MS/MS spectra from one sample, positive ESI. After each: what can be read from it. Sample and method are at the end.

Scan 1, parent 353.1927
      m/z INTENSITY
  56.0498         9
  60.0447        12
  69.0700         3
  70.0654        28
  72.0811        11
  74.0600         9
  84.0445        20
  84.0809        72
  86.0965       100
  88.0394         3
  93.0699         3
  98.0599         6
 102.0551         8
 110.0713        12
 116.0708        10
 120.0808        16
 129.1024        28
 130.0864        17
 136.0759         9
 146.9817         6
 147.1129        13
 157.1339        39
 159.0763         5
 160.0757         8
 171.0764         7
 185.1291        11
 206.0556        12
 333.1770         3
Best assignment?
Fragments with one fitting formula: 159.0763 C6H11N2O3+, 157.1339 C8H17N2O+, 147.1129 C6H15N2O2+, 136.0759 C8H10NO+, 130.0864 C6H12NO2+, 129.1024 C6H13N2O+, 120.0808 C8H10N+, 116.0708 C5H10NO2+, 110.0713 C5H8N3+, 102.0551 C4H8NO2+, 98.0599 C5H8NO+, 86.0965 C5H12N+, 84.0809 C5H10N+, 84.0445 C4H6NO+, 74.0600 C3H8NO+, 72.0811 C4H10N+, 70.0654 C4H8N+, 60.0447 C2H6NO+, 56.0498 C3H6N+. Possible markers: 120.0808 (phenylalanine immonium), 86.0965 (leucine or isoleucine immonium), 84.0809 (lysine or pipecolate immonium). Formula candidates: C15H25N6O4+ (100% of fragment height); C15H33N2O3S2+ (92% of fragment height). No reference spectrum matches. Retention 0.7 min.

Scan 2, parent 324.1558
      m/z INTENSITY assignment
  58.0655         4  C3H8N+
  60.0447        39 C2H6NO+
  70.0653        23  C4H8N+
  72.0809        17 C4H10N+
  74.0601         4
  83.0605        16 C4H7N2+
  84.0445         8 C4H6NO+
  84.0809        40 C5H10N+
  86.0602         5 C4H8NO+
  86.0966         9 C5H12N+
 110.0714         6 C5H8N3+
 112.0507         6 C4H6N3O+
 112.1122         6 C7H14N+
 113.0710        10 C5H9N2O+
 120.0809       100 C8H10N+
 126.0915         7 C7H12NO+
 129.1023         5 C6H13N2O+
 131.0817        33 C5H11N2O2+
 137.0600        16 C8H9O2+
 159.0766        38 C6H11N2O3+
 166.0864        73 C9H12NO2+
 175.1195         4
 207.1130         8 C11H15N2O2+
 236.1288         5 C13H18NO3+ (loss of C2H4N2O2)
 250.1442         5 C14H20NO3+ (loss of CH2N2O2)
 253.1186        24 C12H17N2O4+ (loss of C3H5NO)
 307.2020         7
 324.1544         4 C15H22N3O5+ precursor
Best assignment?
[M+H]+ of C15H21N3O5; probably Ala-Ser-Phe, CC(N)C(=O)NC(CO)C(=O)NC(Cc1ccccc1)C(=O)O or a near isomer. Likely class: Polypeptides. Estimated probability 0.76. Retention 0.7 min.
Possible structures for C15H21N3O5 [M+H]+ (probability): Ala-Ser-Phe, CC(N)C(=O)NC(CO)C(=O)NC(Cc1ccccc1)C(=O)O 76% | none of these 24%

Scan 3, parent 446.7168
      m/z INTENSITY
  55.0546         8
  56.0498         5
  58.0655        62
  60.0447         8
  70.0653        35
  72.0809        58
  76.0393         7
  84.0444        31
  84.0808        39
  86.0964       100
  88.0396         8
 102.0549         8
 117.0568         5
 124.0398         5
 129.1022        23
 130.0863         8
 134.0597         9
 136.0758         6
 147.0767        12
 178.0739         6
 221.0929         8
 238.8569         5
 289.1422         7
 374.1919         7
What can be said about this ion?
Fragments with one fitting formula: 147.0767 C5H11N2O3+, 136.0758 C8H10NO+, 130.0863 C6H12NO2+, 129.1022 C6H13N2O+, 124.0398 C6H6NO2+, 102.0549 C4H8NO2+, 88.0396 C3H6NO2+, 86.0964 C5H12N+, 84.0808 C5H10N+, 84.0444 C4H6NO+, 76.0393 C2H6NO2+, 72.0809 C4H10N+, 70.0653 C4H8N+, 60.0447 C2H6NO+, 58.0655 C3H8N+, 56.0498 C3H6N+, 55.0546 C4H7+. Possible markers: 86.0964 (leucine or isoleucine immonium), 84.0808 (lysine or pipecolate immonium), 84.0444 (glutamate or glutamine fragment). No formula scored well. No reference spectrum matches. Retention 1.8 min.

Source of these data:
Source: Mus musculus
Mass spectrometer: Q Exactive
This injection: method: reverse phase C8, positive ESI, Q Exactive Plus, ddMS2; material: large intestine tissue; health: Chagas disease; time: 12 days post infection; treatment: Trypanosoma cruzi infection; setting: 7.5 cm from anus
Study: Mice GIMap Large-Intestine Positive
